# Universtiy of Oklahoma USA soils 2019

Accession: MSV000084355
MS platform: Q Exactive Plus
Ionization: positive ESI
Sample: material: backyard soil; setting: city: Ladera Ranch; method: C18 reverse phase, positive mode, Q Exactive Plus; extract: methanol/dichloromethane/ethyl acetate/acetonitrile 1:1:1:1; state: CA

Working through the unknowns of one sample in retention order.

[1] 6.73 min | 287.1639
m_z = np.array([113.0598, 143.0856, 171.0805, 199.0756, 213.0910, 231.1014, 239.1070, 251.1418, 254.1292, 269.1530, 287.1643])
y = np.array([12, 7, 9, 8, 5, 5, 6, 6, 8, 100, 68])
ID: Ion C18H23O3+, likely [M+H]+ of C18H22O3; structure open.

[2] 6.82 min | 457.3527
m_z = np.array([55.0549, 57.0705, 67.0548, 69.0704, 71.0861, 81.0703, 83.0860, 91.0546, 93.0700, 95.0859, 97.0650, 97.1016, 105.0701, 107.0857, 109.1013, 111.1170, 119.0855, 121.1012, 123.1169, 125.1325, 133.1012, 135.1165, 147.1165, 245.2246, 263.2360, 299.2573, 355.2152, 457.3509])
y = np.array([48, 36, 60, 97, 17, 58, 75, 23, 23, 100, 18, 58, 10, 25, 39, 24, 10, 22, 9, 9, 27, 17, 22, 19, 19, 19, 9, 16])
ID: Ranked ion formulas (unconfirmed): C26H49O6+ 0.79; C27H45N4O2+ 0.21. Top candidate: [M+H]+ of C26H48O6. Under C26H49O6+: assigned ions: 147.1165 C11H15+, 135.1165 C10H15+, 133.1012 C10H13+, 125.1325 C9H17+, 123.1169 C9H15+, 121.1012 C9H13+, 119.0855 C9H11+, 111.1170 C8H15+, 109.1013 C8H13+, 107.0857 C8H11+, 105.0701 C8H9+, 97.1016 C7H13+, 97.0650 C6H9O+, 95.0859 C7H11+, 93.0700 C7H9+, 91.0546 C7H7+, 83.0860 C6H11+, 81.0703 C6H9+, 71.0861 C5H11+, 69.0704 C5H9+, 67.0548 C5H7+, 57.0705 C4H9+, 55.0549 C4H7+. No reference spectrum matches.

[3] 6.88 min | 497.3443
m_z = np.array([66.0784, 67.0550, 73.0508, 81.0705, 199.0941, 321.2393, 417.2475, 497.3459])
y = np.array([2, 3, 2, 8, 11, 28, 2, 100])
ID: Low-mass fragments fit 81.0705 C6H9+. Formula: undetermined. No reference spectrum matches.

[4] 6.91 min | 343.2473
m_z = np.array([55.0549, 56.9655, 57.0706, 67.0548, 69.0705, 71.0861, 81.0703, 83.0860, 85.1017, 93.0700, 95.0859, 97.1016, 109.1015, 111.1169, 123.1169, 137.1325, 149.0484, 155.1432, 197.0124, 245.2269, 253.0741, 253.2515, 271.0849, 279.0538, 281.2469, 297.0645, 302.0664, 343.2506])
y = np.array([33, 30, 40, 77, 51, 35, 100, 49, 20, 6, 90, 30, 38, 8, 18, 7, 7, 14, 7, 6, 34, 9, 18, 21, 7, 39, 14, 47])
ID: Tentative composition C19H35O5+.
Candidates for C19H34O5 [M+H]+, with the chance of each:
  [2-(hydroxymethyl)-5-oxooxolan-3-yl] tetradecanoate, CCCCCCCCCCCCCC(=O)OC1CC(=O)OC1CO: 7%
  13-Hydroxy-9-methoxy-10-oxo-11-octadecenoic acid, CCCCCC(O)C=CC(=O)C(CCCCCCCC(=O)O)OC: 4%
  2,2,14,14-tetramethyl-8-oxopentadecanedioic acid, CC(C)(CCCCCC(=O)CCCCCC(C)(C)C(=O)O)C(=O)O: 4%
  something else: 85%
Fragment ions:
  55.0549 = C4H7+
  57.0706 = C4H9+
  67.0548 = C5H7+
  69.0705 = C5H9+
  71.0861 = C5H11+
  81.0703 = C6H9+
  83.0860 = C6H11+
  85.1017 = C6H13+
  93.0700 = C7H9+
  95.0859 = C7H11+
  97.1016 = C7H13+
  109.1015 = C8H13+
  111.1169 = C8H15+
  123.1169 = C9H15+
  137.1325 = C10H17+
  155.1432 = C10H19O+
  245.2269 = C18H29+ (CH6O5 lost)
  343.2506 = C19H35O5+ precursor

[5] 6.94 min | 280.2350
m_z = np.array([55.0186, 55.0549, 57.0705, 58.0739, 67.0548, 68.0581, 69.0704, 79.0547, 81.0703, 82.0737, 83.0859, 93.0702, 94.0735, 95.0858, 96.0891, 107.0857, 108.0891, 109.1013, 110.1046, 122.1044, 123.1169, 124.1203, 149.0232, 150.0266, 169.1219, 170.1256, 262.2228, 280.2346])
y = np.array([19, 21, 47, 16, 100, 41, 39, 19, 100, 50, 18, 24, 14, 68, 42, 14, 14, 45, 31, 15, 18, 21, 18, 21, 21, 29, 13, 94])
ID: A weak lead: FA 18:2;O, C18H32O3, [M+H-H2O]+. The selected precursor is its M+1 isotope peak.

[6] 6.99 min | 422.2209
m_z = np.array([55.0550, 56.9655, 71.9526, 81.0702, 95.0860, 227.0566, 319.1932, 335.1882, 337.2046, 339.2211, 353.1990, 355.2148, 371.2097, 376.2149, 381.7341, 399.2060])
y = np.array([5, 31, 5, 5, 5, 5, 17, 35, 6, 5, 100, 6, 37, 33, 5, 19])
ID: Ranked ion formulas (unconfirmed): C19H36NO7S+ 0.59. Top candidate: [M+H]+ of C19H35NO7S. Under C19H36NO7S+: peaks explained: 376.2149 C18H34NO5S+, 355.2148 C16H35O6S+, 353.1990 C16H33O6S+, 339.2211 C16H35O5S+, 337.2046 C16H33O5S+, 335.1882 C16H31O5S+, 319.1932 C16H31O4S+, 95.0860 C7H11+, 81.0702 C6H9+, 55.0550 C4H7+. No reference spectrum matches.

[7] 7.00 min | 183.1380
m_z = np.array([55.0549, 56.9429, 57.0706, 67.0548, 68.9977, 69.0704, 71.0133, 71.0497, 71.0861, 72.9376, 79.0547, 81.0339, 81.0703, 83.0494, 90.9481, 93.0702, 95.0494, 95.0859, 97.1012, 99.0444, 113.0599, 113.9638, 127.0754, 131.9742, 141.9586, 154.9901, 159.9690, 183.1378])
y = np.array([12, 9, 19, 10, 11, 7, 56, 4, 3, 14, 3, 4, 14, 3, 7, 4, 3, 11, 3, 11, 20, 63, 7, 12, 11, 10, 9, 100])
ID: Ion C11H19O2+, likely [M+H]+ of C11H18O2; structure open.
Fragment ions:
  55.0549 = C4H7+
  57.0706 = C4H9+
  67.0548 = C5H7+
  68.9977 = C3HO2+
  69.0704 = C5H9+
  71.0133 = C3H3O2+
  71.0497 = C4H7O+
  71.0861 = C5H11+
  79.0547 = C6H7+
  81.0339 = C5H5O+
  81.0703 = C6H9+
  83.0494 = C5H7O+
  93.0702 = C7H9+ (C4H10O2 lost)
  95.0494 = C6H7O+ (C5H12O lost)
  95.0859 = C7H11+ (C4H8O2 lost)
  97.1012 = C7H13+ (C4H6O2 lost)
  99.0444 = C5H7O2+ (C6H12 lost)
  113.0599 = C6H9O2+ (C5H10 lost)
  127.0754 = C7H11O2+ (C4H8 lost)
  183.1378 = C11H19O2+ precursor

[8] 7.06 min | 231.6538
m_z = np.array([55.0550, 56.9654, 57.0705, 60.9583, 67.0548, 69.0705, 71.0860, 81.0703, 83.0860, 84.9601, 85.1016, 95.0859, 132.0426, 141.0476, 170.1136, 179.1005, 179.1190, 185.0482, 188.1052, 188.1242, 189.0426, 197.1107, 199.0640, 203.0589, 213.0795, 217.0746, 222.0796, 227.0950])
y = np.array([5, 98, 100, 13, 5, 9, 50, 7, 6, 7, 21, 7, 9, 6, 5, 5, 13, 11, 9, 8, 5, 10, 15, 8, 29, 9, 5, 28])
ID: Formula: undetermined. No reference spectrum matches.

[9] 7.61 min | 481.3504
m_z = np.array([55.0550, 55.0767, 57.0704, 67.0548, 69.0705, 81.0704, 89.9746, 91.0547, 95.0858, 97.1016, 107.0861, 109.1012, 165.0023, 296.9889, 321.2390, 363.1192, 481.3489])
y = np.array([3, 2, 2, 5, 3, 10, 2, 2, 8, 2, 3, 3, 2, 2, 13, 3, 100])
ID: Low-mass fragments fit 109.1012 C8H13+, 107.0861 C8H11+, 97.1016 C7H13+, 95.0858 C7H11+, 91.0547 C7H7+, 81.0704 C6H9+, 69.0705 C5H9+, 67.0548 C5H7+, 57.0704 C4H9+. Formula: undetermined. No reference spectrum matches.

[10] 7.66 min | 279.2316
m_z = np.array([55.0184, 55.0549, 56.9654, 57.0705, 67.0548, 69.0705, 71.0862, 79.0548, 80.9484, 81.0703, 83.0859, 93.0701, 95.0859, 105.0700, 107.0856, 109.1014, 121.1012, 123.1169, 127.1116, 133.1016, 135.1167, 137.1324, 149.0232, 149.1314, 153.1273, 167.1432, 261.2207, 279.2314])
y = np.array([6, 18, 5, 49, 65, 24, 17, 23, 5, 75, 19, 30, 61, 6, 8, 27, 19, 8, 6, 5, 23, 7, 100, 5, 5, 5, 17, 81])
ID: Ion formula C18H31O2+; adduct and structure open.
Fragment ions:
  55.0184 = C3H3O+
  55.0549 = C4H7+
  57.0705 = C4H9+
  67.0548 = C5H7+
  69.0705 = C5H9+
  71.0862 = C5H11+
  79.0548 = C6H7+
  81.0703 = C6H9+
  83.0859 = C6H11+
  93.0701 = C7H9+
  95.0859 = C7H11+
  105.0700 = C8H9+
  107.0856 = C8H11+
  109.1014 = C8H13+
  121.1012 = C9H13+
  123.1169 = C9H15+
  127.1116 = C8H15O+
  133.1016 = C10H13+
  135.1167 = C10H15+
  137.1324 = C10H17+
  153.1273 = C10H17O+
  167.1432 = C11H19O+
  279.2314 = C18H31O2+ precursor

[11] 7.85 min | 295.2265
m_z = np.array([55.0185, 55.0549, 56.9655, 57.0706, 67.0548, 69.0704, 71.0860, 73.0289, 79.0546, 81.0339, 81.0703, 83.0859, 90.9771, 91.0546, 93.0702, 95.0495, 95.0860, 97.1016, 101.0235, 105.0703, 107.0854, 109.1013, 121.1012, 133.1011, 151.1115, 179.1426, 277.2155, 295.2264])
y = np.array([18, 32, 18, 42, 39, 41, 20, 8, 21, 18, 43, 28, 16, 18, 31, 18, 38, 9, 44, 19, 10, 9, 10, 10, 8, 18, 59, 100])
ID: Ion formula C18H31O3+; adduct and structure open.
Fragment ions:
  55.0185 = C3H3O+
  55.0549 = C4H7+
  57.0706 = C4H9+
  67.0548 = C5H7+
  69.0704 = C5H9+
  71.0860 = C5H11+
  73.0289 = C3H5O2+
  79.0546 = C6H7+
  81.0339 = C5H5O+
  81.0703 = C6H9+
  83.0859 = C6H11+
  91.0546 = C7H7+
  93.0702 = C7H9+
  95.0495 = C6H7O+
  95.0860 = C7H11+
  97.1016 = C7H13+
  101.0235 = C4H5O3+
  105.0703 = C8H9+
  107.0854 = C8H11+
  109.1013 = C8H13+
  121.1012 = C9H13+
  133.1011 = C10H13+
  151.1115 = C10H15O+
  179.1426 = C12H19O+
  295.2264 = C18H31O3+ precursor

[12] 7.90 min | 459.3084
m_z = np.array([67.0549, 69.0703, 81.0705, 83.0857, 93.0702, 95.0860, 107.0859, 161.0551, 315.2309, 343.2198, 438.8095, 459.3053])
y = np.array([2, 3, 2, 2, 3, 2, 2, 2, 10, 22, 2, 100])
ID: Low-mass fragments fit 107.0859 C8H11+, 95.0860 C7H11+, 93.0702 C7H9+, 83.0857 C6H11+, 81.0705 C6H9+, 69.0703 C5H9+, 67.0549 C5H7+. Formula: undetermined. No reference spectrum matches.

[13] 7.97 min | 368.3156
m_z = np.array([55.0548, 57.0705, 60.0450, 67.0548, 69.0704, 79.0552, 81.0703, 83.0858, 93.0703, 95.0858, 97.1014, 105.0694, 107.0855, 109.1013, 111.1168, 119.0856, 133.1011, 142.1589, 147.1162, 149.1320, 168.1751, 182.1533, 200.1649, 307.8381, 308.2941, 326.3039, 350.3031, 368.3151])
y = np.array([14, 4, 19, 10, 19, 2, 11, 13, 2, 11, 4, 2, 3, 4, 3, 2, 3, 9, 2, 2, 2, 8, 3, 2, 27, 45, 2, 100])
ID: Ion formula C22H42NO3+; adduct and structure open.
Fragment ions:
  55.0548 = C4H7+
  57.0705 = C4H9+
  60.0450 = C2H6NO+
  67.0548 = C5H7+
  69.0704 = C5H9+
  79.0552 = C6H7+
  81.0703 = C6H9+
  83.0858 = C6H11+
  93.0703 = C7H9+
  95.0858 = C7H11+
  97.1014 = C7H13+
  105.0694 = C8H9+
  107.0855 = C8H11+
  109.1013 = C8H13+
  111.1168 = C8H15+
  119.0856 = C9H11+
  133.1011 = C10H13+
  142.1589 = C9H20N+
  147.1162 = C11H15+
  149.1320 = C11H17+
  168.1751 = C11H22N+
  182.1533 = C11H20NO+
  200.1649 = C11H22NO2+
  368.3151 = C22H42NO3+ precursor

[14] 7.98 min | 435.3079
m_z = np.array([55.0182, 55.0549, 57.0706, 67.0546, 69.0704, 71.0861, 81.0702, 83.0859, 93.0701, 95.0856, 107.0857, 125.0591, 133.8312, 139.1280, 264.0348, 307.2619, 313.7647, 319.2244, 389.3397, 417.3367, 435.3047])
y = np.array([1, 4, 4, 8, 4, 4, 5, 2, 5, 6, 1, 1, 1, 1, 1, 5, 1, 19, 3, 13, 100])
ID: Low-mass fragments fit 107.0857 C8H11+, 95.0856 C7H11+, 93.0701 C7H9+, 83.0859 C6H11+, 81.0702 C6H9+, 71.0861 C5H11+, 69.0704 C5H9+, 67.0546 C5H7+, 57.0706 C4H9+, 55.0549 C4H7+, 55.0182 C3H3O+. Formula: undetermined. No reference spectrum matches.

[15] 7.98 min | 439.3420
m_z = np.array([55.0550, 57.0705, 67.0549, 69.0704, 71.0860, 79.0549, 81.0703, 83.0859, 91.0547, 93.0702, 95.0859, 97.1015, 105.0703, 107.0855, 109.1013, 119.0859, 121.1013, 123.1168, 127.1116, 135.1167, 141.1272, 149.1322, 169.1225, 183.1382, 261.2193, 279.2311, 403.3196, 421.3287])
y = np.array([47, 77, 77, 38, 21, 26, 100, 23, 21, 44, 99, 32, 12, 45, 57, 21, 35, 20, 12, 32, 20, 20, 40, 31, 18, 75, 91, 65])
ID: Low-mass fragments fit 169.1225 C10H17O2+, 149.1322 C11H17+, 135.1167 C10H15+, 127.1116 C8H15O+, 123.1168 C9H15+, 121.1013 C9H13+, 119.0859 C9H11+, 109.1013 C8H13+, 107.0855 C8H11+, 105.0703 C8H9+, 97.1015 C7H13+, 95.0859 C7H11+, 93.0702 C7H9+, 91.0547 C7H7+, 83.0859 C6H11+, 81.0703 C6H9+, 79.0549 C6H7+, 71.0860 C5H11+, 69.0704 C5H9+, 67.0549 C5H7+, 57.0705 C4H9+. Formula: undetermined. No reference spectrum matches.

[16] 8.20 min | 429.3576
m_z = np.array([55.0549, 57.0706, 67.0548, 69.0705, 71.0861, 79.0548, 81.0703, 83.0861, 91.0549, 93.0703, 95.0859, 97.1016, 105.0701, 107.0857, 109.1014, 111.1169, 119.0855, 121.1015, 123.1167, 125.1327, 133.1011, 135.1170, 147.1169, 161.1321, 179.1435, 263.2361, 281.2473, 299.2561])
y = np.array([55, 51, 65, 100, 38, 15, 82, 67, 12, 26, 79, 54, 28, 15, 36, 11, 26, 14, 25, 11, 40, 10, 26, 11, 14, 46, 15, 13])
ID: A weak lead: MG 22:1;O, C25H48O5, [M+H]+.
Fragment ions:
  55.0549 = C4H7+
  57.0706 = C4H9+
  67.0548 = C5H7+
  69.0705 = C5H9+
  71.0861 = C5H11+
  79.0548 = C6H7+
  81.0703 = C6H9+
  83.0861 = C6H11+
  91.0549 = C7H7+
  93.0703 = C7H9+
  95.0859 = C7H11+
  97.1016 = C7H13+
  105.0701 = C8H9+
  107.0857 = C8H11+
  109.1014 = C8H13+
  111.1169 = C8H15+
  119.0855 = C9H11+
  121.1015 = C9H13+
  123.1167 = C9H15+
  125.1327 = C9H17+
  133.1011 = C10H13+
  135.1170 = C10H15+
  147.1169 = C11H15+
  161.1321 = C12H17+
  179.1435 = C12H19O+
  281.2473 = C18H33O2+

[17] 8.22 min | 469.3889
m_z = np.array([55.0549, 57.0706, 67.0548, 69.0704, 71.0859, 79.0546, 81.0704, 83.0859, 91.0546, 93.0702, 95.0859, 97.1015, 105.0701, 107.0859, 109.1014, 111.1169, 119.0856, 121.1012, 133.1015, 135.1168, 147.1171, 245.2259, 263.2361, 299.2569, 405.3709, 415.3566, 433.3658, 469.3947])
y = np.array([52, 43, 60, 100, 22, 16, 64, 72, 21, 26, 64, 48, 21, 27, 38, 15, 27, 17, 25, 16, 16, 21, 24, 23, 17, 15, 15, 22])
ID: Ranked ion formulas (unconfirmed): C28H53O5+ 0.88. Top candidate: [M+H]+ of C28H52O5. Under C28H53O5+: peaks explained: 415.3566 C28H47O2+, 245.2259 C18H29+, 147.1171 C11H15+, 135.1168 C10H15+, 133.1015 C10H13+, 121.1012 C9H13+, 119.0856 C9H11+, 111.1169 C8H15+, 109.1014 C8H13+, 107.0859 C8H11+, 105.0701 C8H9+, 97.1015 C7H13+, 95.0859 C7H11+, 93.0702 C7H9+, 91.0546 C7H7+, 83.0859 C6H11+, 81.0704 C6H9+, 79.0546 C6H7+, 71.0859 C5H11+, 69.0704 C5H9+, 67.0548 C5H7+, 57.0706 C4H9+, 55.0549 C4H7+. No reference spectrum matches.

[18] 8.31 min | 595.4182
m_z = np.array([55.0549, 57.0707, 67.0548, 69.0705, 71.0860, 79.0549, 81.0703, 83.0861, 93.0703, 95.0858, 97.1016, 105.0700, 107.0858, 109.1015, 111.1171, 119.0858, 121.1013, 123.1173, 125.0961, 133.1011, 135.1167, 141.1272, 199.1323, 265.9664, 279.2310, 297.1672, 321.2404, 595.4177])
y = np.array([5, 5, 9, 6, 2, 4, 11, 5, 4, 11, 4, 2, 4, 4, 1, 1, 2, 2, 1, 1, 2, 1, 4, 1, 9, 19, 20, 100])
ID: Low-mass fragments fit 135.1167 C10H15+, 133.1011 C10H13+, 125.0961 C8H13O+, 123.1173 C9H15+, 121.1013 C9H13+, 119.0858 C9H11+, 111.1171 C8H15+, 109.1015 C8H13+, 107.0858 C8H11+, 105.0700 C8H9+, 97.1016 C7H13+, 95.0858 C7H11+, 93.0703 C7H9+, 83.0861 C6H11+, 81.0703 C6H9+, 79.0549 C6H7+, 71.0860 C5H11+, 69.0705 C5H9+, 67.0548 C5H7+, 55.0549 C4H7+. Formula: undetermined. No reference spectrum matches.

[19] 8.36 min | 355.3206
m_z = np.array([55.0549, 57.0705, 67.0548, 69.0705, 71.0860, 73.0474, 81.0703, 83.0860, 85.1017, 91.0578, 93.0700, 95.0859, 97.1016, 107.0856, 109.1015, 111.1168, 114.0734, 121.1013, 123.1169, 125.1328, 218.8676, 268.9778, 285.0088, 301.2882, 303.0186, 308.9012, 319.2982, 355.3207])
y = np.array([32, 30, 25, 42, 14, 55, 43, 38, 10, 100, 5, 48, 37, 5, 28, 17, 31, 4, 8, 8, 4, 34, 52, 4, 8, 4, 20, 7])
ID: Low-mass fragments fit 125.1328 C9H17+, 123.1169 C9H15+, 111.1168 C8H15+, 109.1015 C8H13+, 97.1016 C7H13+, 95.0859 C7H11+, 85.1017 C6H13+, 83.0860 C6H11+, 81.0703 C6H9+, 71.0860 C5H11+, 69.0705 C5H9+, 67.0548 C5H7+, 57.0705 C4H9+, 55.0549 C4H7+. Formula: undetermined. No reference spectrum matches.
